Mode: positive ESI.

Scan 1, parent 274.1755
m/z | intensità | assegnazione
55.0548 | 49 | C4H7+
60.0450 | 63 | C2H6NO+
70.0656 | 157 | C4H8N+
72.0811 | 999 | C4H10N+
73.0844 | 51 | 
84.0810 | 261 | C5H10N+
84.9600 | 44 | 
86.0966 | 374 | C5H12N+
100.0756 | 43 | C5H10NO+
106.0499 | 50 | C3H8NO3+
110.0715 | 41 | C5H8N3+
116.0707 | 247 | C5H10NO2+
116.9660 | 80 | 
117.0740 | 42 | 
118.0864 | 139 | C5H12NO2+
120.0805 | 80 | C8H10N+
128.0708 | 80 | C6H10NO2+
129.1024 | 388 | C6H13N2O+
130.0865 | 40 | C6H12NO2+
130.1226 | 54 | C7H16NO+
139.9821 | 186 | 
157.0974 | 172 | C7H13N2O2+
165.9981 | 141 | 
175.1076 | 207 | C7H15N2O3+ (C5H9NO lost)
185.0292 | 50 | 
208.0452 | 83 | 
229.1543 | 58 | C11H21N2O3+ (CH3NO lost)
256.1912 | 47 | 
ID: Ion formula probably C12H24N3O4+. Estimated probability 0.57. Retention time: 1.1 min.
Ranked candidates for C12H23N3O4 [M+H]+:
  Gly-Val-Val, CC(C)C(NC(=O)C(NC(=O)CN)C(C)C)C(=O)O, p=10%
  Val-Gly-Val, CC(C)C(N)C(=O)NCC(=O)NC(C(=O)O)C(C)C, p=5%
  other, p=85%

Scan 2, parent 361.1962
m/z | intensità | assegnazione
69.0702 | 22 | 
70.0654 | 21 | 
86.0965 | 999 | C5H12N+
87.0997 | 69 | 
116.0706 | 54 | C5H10NO2+
164.1070 | 109 | C10H14NO+
166.1227 | 29 | 
182.1176 | 35 | 
194.0812 | 26 | 
199.1804 | 302 | C11H23N2O+
200.1280 | 346 | C10H18NO3+
200.1834 | 51 | 
201.1319 | 43 | 
218.1388 | 64 | C10H20NO4+
227.1755 | 113 | C12H23N2O2+
228.1787 | 23 | 
229.1550 | 23 | 
247.1287 | 79 | C10H19N2O5+
307.1645 | 231 | C16H23N2O4+ (3 H2O lost)
308.1677 | 43 | 
325.1754 | 149 | C16H25N2O5+ (2 H2O lost)
326.1789 | 28 | 
343.1865 | 57 | C16H27N2O6+ (H2O lost)
361.1967 | 27 | C16H29N2O7+ (precursor)
ID: Likely formula C16H28N2O7 ([M+H]+, ion C16H29N2O7+). Class: Carboxylic acids and derivatives. Estimated probability 0.90. Retention time: 1.4 min.

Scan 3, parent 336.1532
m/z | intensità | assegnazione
70.0655 | 742 | C4H8N+
72.0811 | 539 | C4H10N+
74.0604 | 150 | C3H8NO+
84.0446 | 124 | C4H6NO+
84.0811 | 444 | C5H10N+
86.0966 | 687 | C5H12N+
110.0713 | 172 | C5H8N3+
116.0708 | 687 | C5H10NO2+
120.0811 | 288 | C8H10N+
128.0708 | 188 | C6H10NO2+
129.1024 | 315 | C6H13N2O+
130.0864 | 159 | C6H12NO2+
132.0658 | 367 | C5H10NO3+
136.0762 | 202 | C8H10NO+
138.0535 | 248 | 
146.0601 | 123 | C9H8NO+
177.1023 | 157 | C10H13N2O+
188.0706 | 215 | C11H10NO2+
229.0971 | 188 | C13H13N2O2+
239.1370 | 205 | 
246.1236 | 131 | C13H16N3O2+ (C3H6O3 lost)
258.1241 | 349 | C14H16N3O2+ (C2H6O3 lost)
276.1343 | 999 | C14H18N3O3+ (C2H4O2 lost)
277.1375 | 126 | 
300.1346 | 261 | C16H18N3O3+ (2 H2O lost)
302.1033 | 129 | 
318.1446 | 275 | C16H20N3O4+ (H2O lost)
336.1541 | 371 | C16H22N3O5+ (precursor)
ID: Likely formula C16H21N3O5 ([M+H]+, ion C16H22N3O5+). Estimated probability 0.71. Retention time: 1.2 min.

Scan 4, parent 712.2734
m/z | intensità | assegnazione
98.0599 | 38 | 
126.0550 | 173 | C6H8NO2+
138.0550 | 999 | C7H8NO2+
139.0587 | 77 | 
144.0657 | 38 | 
168.0657 | 364 | C8H10NO3+
169.0690 | 36 | 
186.0763 | 61 | C8H12NO4+
204.0872 | 65 | C8H14NO5+
419.1659 | 101 | C17H27N2O10+
ID: Likely formula C28H45N3O18 ([M+H]+, ion C28H46N3O18+). Estimated probability 0.74. Retention time: 1.2 min.

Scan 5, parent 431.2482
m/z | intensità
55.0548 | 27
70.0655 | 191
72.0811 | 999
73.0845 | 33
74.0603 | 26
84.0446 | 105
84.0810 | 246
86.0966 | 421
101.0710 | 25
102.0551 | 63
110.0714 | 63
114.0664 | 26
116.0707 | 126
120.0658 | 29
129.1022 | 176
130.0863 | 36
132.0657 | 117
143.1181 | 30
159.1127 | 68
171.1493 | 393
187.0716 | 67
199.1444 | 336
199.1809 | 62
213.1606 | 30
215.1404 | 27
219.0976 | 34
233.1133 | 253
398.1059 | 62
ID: Small ions: 132.0657 C5H10NO3+, 116.0707 C5H10NO2+, 102.0551 C4H8NO2+, 86.0966 C5H12N+, 84.0810 C5H10N+, 84.0446 C4H6NO+, 72.0811 C4H10N+, 70.0655 C4H8N+. Often a marker: 86.0966 (leucine or isoleucine immonium), 84.0810 (lysine or pipecolate immonium), 70.0655 (proline immonium); isomers are possible. Formula: undetermined. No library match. Retention time: 1.2 min.

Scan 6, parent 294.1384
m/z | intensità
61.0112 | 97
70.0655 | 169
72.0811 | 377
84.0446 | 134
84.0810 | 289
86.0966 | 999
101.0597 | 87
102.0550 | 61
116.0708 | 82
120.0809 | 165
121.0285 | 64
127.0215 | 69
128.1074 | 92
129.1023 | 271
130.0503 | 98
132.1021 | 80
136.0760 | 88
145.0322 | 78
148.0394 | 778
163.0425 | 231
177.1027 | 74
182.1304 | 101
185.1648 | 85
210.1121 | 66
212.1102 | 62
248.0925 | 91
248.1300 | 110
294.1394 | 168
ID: Small ions: 136.0760 C8H10NO+, 132.1021 C6H14NO2+, 130.0503 C5H8NO3+, 128.1074 C7H14NO+, 120.0809 C8H10N+, 116.0708 C5H10NO2+, 102.0550 C4H8NO2+, 86.0966 C5H12N+, 84.0810 C5H10N+, 84.0446 C4H6NO+, 72.0811 C4H10N+, 70.0655 C4H8N+. Often a marker: 120.0809 (phenylalanine immonium), 86.0966 (leucine or isoleucine immonium), 84.0810 (lysine or pipecolate immonium); isomers are possible. Formula candidates: C12H24NO5S+, score 0.09. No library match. Retention time: 1.2 min.

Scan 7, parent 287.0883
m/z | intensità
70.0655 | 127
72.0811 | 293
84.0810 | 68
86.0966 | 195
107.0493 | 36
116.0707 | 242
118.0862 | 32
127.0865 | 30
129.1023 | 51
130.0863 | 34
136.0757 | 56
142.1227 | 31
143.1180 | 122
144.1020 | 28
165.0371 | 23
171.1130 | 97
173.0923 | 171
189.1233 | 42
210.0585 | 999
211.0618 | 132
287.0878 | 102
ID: Small ions: 116.0707 C5H10NO2+, 86.0966 C5H12N+, 84.0810 C5H10N+, 72.0811 C4H10N+, 70.0655 C4H8N+. Often a marker: 86.0966 (leucine or isoleucine immonium); isomers are possible. Formula candidates: C12H19N2O2S2+, score 0.48. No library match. Retention time: 1.2 min.

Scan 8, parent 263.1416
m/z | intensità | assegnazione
70.0655 | 402 | C4H8N+
72.0811 | 81 | C4H10N+
84.0446 | 44 | C4H6NO+
84.0809 | 113 | C5H10N+
86.0966 | 999 | C5H12N+
87.0999 | 65 | 
104.0529 | 30 | 
116.0708 | 26 | 
120.0811 | 38 | 
129.1019 | 50 | C6H13N2O+
130.0863 | 44 | C6H12NO2+
132.1019 | 25 | 
133.0319 | 33 | 
134.0599 | 25 | 
150.0587 | 165 | C5H12NO2S+
160.0760 | 21 | 
163.0982 | 21 | 
169.1337 | 23 | 
198.1313 | 37 | 
202.0861 | 70 | 
246.0751 | 53 | 
263.1407 | 191 | C11H23N2O3S+ (precursor)
ID: Likely Leu-met, CSCCC(NC(=O)C(N)CC(C)C)C(=O)O or a close isomer (C11H22N2O3S, [M+H]+). Class: Carboxylic acids and derivatives. Estimated probability 0.73. Retention time: 1.3 min.
Ranked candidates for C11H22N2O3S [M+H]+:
  Leu-met, CSCCC(NC(=O)C(N)CC(C)C)C(=O)O, p=18%
  H-Ile-Met-OH, CCC(C)C(N)C(=O)NC(CCSC)C(=O)O, p=10%
  other, p=72%

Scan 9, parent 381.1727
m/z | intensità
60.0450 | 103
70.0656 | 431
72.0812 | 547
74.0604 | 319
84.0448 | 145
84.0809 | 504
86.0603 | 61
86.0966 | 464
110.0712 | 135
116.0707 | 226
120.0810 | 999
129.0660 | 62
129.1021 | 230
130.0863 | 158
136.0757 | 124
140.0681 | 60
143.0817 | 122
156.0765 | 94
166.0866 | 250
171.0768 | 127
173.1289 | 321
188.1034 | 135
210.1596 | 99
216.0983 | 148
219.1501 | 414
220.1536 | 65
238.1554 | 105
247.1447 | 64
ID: Small ions: 156.0765 C6H10N3O2+, 129.0660 C5H9N2O2+, 120.0810 C8H10N+, 116.0707 C5H10NO2+, 86.0966 C5H12N+, 86.0603 C4H8NO+, 84.0809 C5H10N+, 84.0448 C4H6NO+, 74.0604 C3H8NO+, 72.0812 C4H10N+, 70.0656 C4H8N+, 60.0450 C2H6NO+. Often a marker: 120.0810 (phenylalanine immonium), 86.0966 (leucine or isoleucine immonium), 84.0809 (lysine or pipecolate immonium); isomers are possible. Formula: undetermined. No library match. Retention time: 1.2 min.

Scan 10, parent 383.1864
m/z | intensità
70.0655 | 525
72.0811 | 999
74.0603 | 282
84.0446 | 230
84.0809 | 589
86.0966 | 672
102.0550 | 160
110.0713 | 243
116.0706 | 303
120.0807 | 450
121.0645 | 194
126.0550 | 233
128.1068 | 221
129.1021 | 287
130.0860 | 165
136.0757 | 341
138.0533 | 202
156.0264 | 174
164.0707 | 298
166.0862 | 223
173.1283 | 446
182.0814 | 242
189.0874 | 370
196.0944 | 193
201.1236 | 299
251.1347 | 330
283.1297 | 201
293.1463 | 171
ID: Small ions: 120.0807 C8H10N+, 116.0706 C5H10NO2+, 102.0550 C4H8NO2+, 86.0966 C5H12N+, 84.0809 C5H10N+, 84.0446 C4H6NO+, 74.0603 C3H8NO+, 72.0811 C4H10N+, 70.0655 C4H8N+. Often a marker: 120.0807 (phenylalanine immonium), 86.0966 (leucine or isoleucine immonium), 84.0809 (lysine or pipecolate immonium); isomers are possible. Formula: undetermined. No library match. Retention time: 1.4 min.

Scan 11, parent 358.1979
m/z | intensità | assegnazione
70.0655 | 503 | C4H8N+
72.0811 | 313 | C4H10N+
84.0446 | 156 | C4H6NO+
84.0810 | 345 | C5H10N+
86.0966 | 999 | C5H12N+
87.1000 | 31 | 
102.0549 | 159 | C4H8NO2+
110.0715 | 35 | 
116.0708 | 617 | C5H10NO2+
118.0863 | 94 | C5H12NO2+
126.0548 | 84 | C6H8NO2+
127.0865 | 32 | 
129.1023 | 712 | C6H13N2O+
130.0865 | 83 | C6H12NO2+
132.1022 | 210 | C6H14NO2+
136.0616 | 31 | 
138.0550 | 79 | C7H8NO2+
140.0696 | 38 | 
147.1128 | 32 | 
166.0613 | 103 | C7H8N3O2+
179.0341 | 60 | C9H7O4+
181.0972 | 102 | C9H13N2O2+
197.1282 | 62 | C10H17N2O2+
209.0923 | 130 | C10H13N2O3+
215.1393 | 219 | C10H19N2O3+
227.1035 | 66 | C10H15N2O4+
242.1864 | 34 | 
243.1340 | 152 | C11H19N2O4+
ID: Likely formula C16H27N3O6 ([M+H]+, ion C16H28N3O6+). A better scan would help confirm this. Estimated probability 0.75. Retention time: 1.2 min.

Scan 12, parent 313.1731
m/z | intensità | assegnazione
56.0500 | 79 | C3H6N+
70.0655 | 342 | C4H8N+
72.0810 | 136 | C4H10N+
74.0604 | 34 | C3H8NO+
82.0653 | 20 | C5H8N+
84.0445 | 98 | C4H6NO+
84.0809 | 201 | C5H10N+
86.0966 | 188 | C5H12N+
96.0443 | 40 | C5H6NO+
101.0597 | 31 | C5H9O2+
102.0550 | 39 | C4H8NO2+
104.0529 | 121 | 
110.0712 | 160 | 
114.0662 | 185 | 
116.0707 | 210 | C5H10NO2+
120.0810 | 39 | C8H10N+
129.1019 | 87 | C6H13N2O+
130.0503 | 29 | C5H8NO3+
130.0864 | 38 | C6H12NO2+
136.0759 | 57 | C8H10NO+
155.0818 | 20 | C7H11N2O2+
156.0772 | 34 | 
167.1292 | 20 | 
169.1333 | 98 | C9H17N2O+
197.1281 | 92 | C10H17N2O2+
268.0969 | 44 | 
295.1667 | 32 | 
313.1757 | 999 | C13H26N2NaO5+ (precursor)
ID: Ion formula probably C13H26N2NaO5+. This ion alone may not settle the call. Estimated probability 0.55. Retention time: 1.4 min.

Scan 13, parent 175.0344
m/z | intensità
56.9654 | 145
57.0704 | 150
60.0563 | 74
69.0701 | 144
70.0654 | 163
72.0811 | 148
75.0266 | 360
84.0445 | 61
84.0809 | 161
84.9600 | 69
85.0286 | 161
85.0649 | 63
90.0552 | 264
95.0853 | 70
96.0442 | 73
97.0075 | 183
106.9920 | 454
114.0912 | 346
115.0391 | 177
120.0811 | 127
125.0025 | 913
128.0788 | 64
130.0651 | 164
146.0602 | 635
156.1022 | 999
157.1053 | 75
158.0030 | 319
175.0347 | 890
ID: Formula: undetermined. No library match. Retention time: 1.4 min.

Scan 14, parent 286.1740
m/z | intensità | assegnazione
69.0703 | 74 | C5H9+
70.0655 | 737 | C4H8N+
72.0811 | 357 | C4H10N+
84.0448 | 102 | C4H6NO+
84.0809 | 348 | C5H10N+
86.0966 | 860 | C5H12N+
107.0490 | 65 | C7H7O+
110.0713 | 62 | C5H8N3+
116.0707 | 999 | C5H10NO2+
120.0808 | 55 | C8H10N+
121.0651 | 109 | C8H9O+
127.0865 | 302 | C6H11N2O+
128.0706 | 56 | C6H10NO2+
129.1022 | 229 | C6H13N2O+
130.0865 | 161 | C6H12NO2+
144.1016 | 83 | C7H14NO2+
155.0812 | 184 | C7H11N2O2+
171.1131 | 73 | C8H15N2O2+
173.0922 | 787 | C7H13N2O3+
183.0655 | 124 | C9H11O4+
195.1130 | 71 | C10H15N2O2+ (C3H9NO2 lost)
210.0584 | 441 | 
217.0642 | 79 | 
224.0918 | 68 | 
229.1545 | 61 | C11H21N2O3+ (C2H3NO lost)
241.1555 | 58 | C12H21N2O3+ (CH3NO lost)
251.0944 | 73 | 
286.1742 | 100 | C13H24N3O4+ (precursor)
ID: Ion formula probably C13H24N3O4+. A better scan would help confirm this. Estimated probability 0.59. Retention time: 1.3 min.
Ranked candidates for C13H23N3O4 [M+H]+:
  Gly-Ile-Pro, CCC(C)C(NC(=O)CN)C(=O)N1CCCC1C(=O)O, p=21%
  other, p=79%

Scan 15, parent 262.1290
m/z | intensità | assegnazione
57.0340 | 90 | C3H5O+
57.0704 | 77 | C4H9+
69.0340 | 71 | C4H5O+
70.0655 | 325 | C4H8N+
72.0447 | 204 | C3H6NO+
72.0810 | 130 | C4H10N+
73.0288 | 102 | C3H5O2+
84.0446 | 181 | C4H6NO+
84.0809 | 448 | C5H10N+
85.0285 | 124 | C4H5O2+
86.0966 | 457 | C5H12N+
115.0389 | 157 | C5H7O3+
120.0808 | 157 | C8H10N+
129.1022 | 203 | 
130.0863 | 999 | C6H12NO2+
131.0896 | 87 | 
132.1019 | 149 | C6H14NO2+
133.0494 | 251 | C5H9O4+
136.0757 | 127 | C8H10NO+
138.0913 | 112 | C8H12NO+
146.0600 | 87 | C9H8NO+
163.0979 | 212 | 
188.0706 | 132 | 
197.1283 | 194 | 
240.0175 | 78 | 
243.1338 | 73 | 
258.0283 | 79 | 
262.1254 | 86 | 
ID: Likely formula C11H19NO6 ([M+H]+, ion C11H20NO6+). Estimated probability 0.82. Retention time: 1.4 min.

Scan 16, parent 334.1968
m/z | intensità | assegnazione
56.0500 | 69 | C3H6N+
70.0655 | 192 | C4H8N+
72.0812 | 110 | C4H10N+
74.0603 | 426 | C3H8NO+
84.0446 | 128 | C4H6NO+
84.0810 | 172 | C5H10N+
86.0966 | 595 | C5H12N+
87.0998 | 126 | 
110.0713 | 52 | C5H8N3+
112.0757 | 170 | C6H10NO+
116.0707 | 83 | C5H10NO2+
123.0440 | 72 | C7H7O2+
129.1023 | 90 | C6H13N2O+
130.0863 | 999 | C6H12NO2+
131.0900 | 66 | 
132.1020 | 197 | C6H14NO2+
157.0973 | 363 | C7H13N2O2+
159.0765 | 89 | C6H11N2O3+
175.1078 | 745 | C7H15N2O3+
176.1110 | 67 | 
185.0927 | 88 | C8H13N2O3+
187.1442 | 67 | C9H19N2O2+
200.1839 | 65 | 
203.1027 | 666 | C8H15N2O4+
215.1394 | 62 | C10H19N2O3+
233.1499 | 183 | C10H21N2O4+
272.1602 | 303 | C12H22N3O4+ (C2H6O2 lost)
316.1866 | 71 | C14H26N3O5+ (H2O lost)
ID: [M+H]+ of C14H27N3O6; a weak lead is Thr-Thr-Leu, CC(C)CC(NC(=O)C(NC(=O)C(N)C(C)O)C(C)O)C(=O)O or something close to it. Estimated probability 0.51. Retention time: 1.1 min.
Ranked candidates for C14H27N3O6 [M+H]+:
  Thr-Thr-Leu, CC(C)CC(NC(=O)C(NC(=O)C(N)C(C)O)C(C)O)C(=O)O, p=15%
  Thr-Thr-Ile, CCC(C)C(NC(=O)C(NC(=O)C(N)C(C)O)C(C)O)C(=O)O, p=11%
  other, p=74%

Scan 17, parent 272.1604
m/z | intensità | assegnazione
60.0449 | 90 | C2H6NO+
69.0704 | 59 | C5H9+
70.0655 | 526 | C4H8N+
72.0811 | 342 | C4H10N+
84.0445 | 38 | 
84.0810 | 462 | C5H10N+
86.0966 | 477 | C5H12N+
88.0395 | 41 | C3H6NO2+
100.0758 | 281 | C5H10NO+
106.0500 | 158 | C3H8NO3+
114.0915 | 64 | C6H12NO+
116.0707 | 999 | C5H10NO2+
117.0740 | 42 | 
128.0707 | 46 | C6H10NO2+
129.1023 | 569 | C6H13N2O+
130.0866 | 39 | 
142.1226 | 63 | C8H16NO+
143.1181 | 50 | C7H15N2O+
157.0970 | 54 | C7H13N2O2+
171.1494 | 109 | C9H19N2O+
179.0003 | 44 | 
183.1495 | 37 | 
186.1236 | 55 | C8H16N3O2+ (C4H6O2 lost)
212.1759 | 179 | 
213.1599 | 66 | C11H21N2O2+ (CHNO2 lost)
226.0723 | 73 | 
230.1862 | 110 | 
272.1611 | 37 | C12H22N3O4+ (precursor)
ID: Likely formula C12H21N3O4 ([M+H]+, ion C12H22N3O4+). Estimated probability 0.74. Retention time: 1.2 min.
Ranked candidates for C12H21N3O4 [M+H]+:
  Gly-Val-Pro, CC(C)C(NC(=O)CN)C(=O)N1CCCC1C(=O)O, p=8%
  CCC(C)C(NC(N)=O)C(=O)N1CCCC1C(=O)O (in silico), p=3%
  other, p=89%

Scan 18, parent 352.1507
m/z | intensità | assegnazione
56.0500 | 57 | C3H6N+
70.0655 | 262 | C4H8N+
72.0811 | 279 | C4H10N+
84.0446 | 240 | C4H6NO+
84.0810 | 374 | C5H10N+
86.0966 | 333 | C5H12N+
96.0441 | 94 | C5H6NO+
102.0549 | 284 | C4H8NO2+
110.0718 | 80 | C5H8N3+
116.0708 | 138 | C5H10NO2+
120.0808 | 999 | C8H10N+
121.0842 | 74 | 
124.0395 | 186 | C6H6NO2+
129.1022 | 152 | C6H13N2O+
130.0499 | 137 | C5H8NO3+
136.0757 | 90 | C8H10NO+
138.0528 | 71 | 
141.0659 | 651 | C6H9N2O2+
142.0493 | 62 | C6H8NO3+
159.0766 | 695 | C6H11N2O3+
166.0864 | 929 | C9H12NO2+
167.0903 | 96 | 
177.1024 | 140 | C10H13N2O+
187.0713 | 415 | C7H11N2O4+
223.1075 | 174 | C11H15N2O3+
255.1311 | 59 | 
271.0600 | 59 | 
308.1570 | 58 | 
ID: [M+H]+ of C16H21N3O6; a weak lead is Gly-Glu-Phe, NCC(=O)NC(CCC(=O)O)C(=O)NC(Cc1ccccc1)C(=O)O or something close to it. Class: Carboxylic acids and derivatives. Estimated probability 0.65. Retention time: 1.4 min.
Ranked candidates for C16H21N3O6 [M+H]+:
  Gly-Glu-Phe, NCC(=O)NC(CCC(=O)O)C(=O)NC(Cc1ccccc1)C(=O)O, p=65%
  Glu-Gly-Phe, NC(CCC(=O)O)C(=O)NCC(=O)NC(Cc1ccccc1)C(=O)O, p=4%
  other, p=31%

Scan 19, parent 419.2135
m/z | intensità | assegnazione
60.0448 | 79 | C2H6NO+
70.0654 | 515 | C4H8N+
72.0811 | 437 | C4H10N+
74.0604 | 294 | C3H8NO+
84.0447 | 233 | C4H6NO+
84.0809 | 554 | C5H10N+
86.0966 | 999 | C5H12N+
102.0550 | 400 | C4H8NO2+
110.0714 | 283 | C5H8N3+
113.0709 | 68 | C5H9N2O+
116.0707 | 436 | C5H10NO2+
120.0807 | 180 | C8H10N+
128.0706 | 68 | C6H10NO2+
129.1022 | 334 | C6H13N2O+
130.0865 | 142 | C6H12NO2+
131.0816 | 148 | C5H11N2O2+
132.1019 | 163 | C6H14NO2+
136.0757 | 146 | C8H10NO+
141.0661 | 291 | C6H9N2O2+
144.0812 | 143 | C10H10N+
159.0768 | 204 | C6H11N2O3+
187.1070 | 70 | C8H15N2O3+
197.1287 | 145 | C10H17N2O2+
233.1490 | 127 | C10H21N2O4+
243.1341 | 233 | C11H19N2O4+
270.1086 | 67 | C11H16N3O5+
273.1228 | 81 | C15H17N2O3+
291.1332 | 131 | C15H19N2O4+
ID: Likely formula C17H30N4O8 ([M+H]+, ion C17H31N4O8+). A better scan would help confirm this. Estimated probability 0.85. Retention time: 1.4 min.

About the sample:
Source: Mus musculus
MS platform: Q Exactive
Study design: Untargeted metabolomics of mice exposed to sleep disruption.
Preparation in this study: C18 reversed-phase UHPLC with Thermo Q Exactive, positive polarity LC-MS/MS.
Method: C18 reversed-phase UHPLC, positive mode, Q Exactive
Strain: C57BL/6N
Treatment: sleep disruption (group not specified)
Study: ONR MouseStudy
Keywords: Sleep disruption
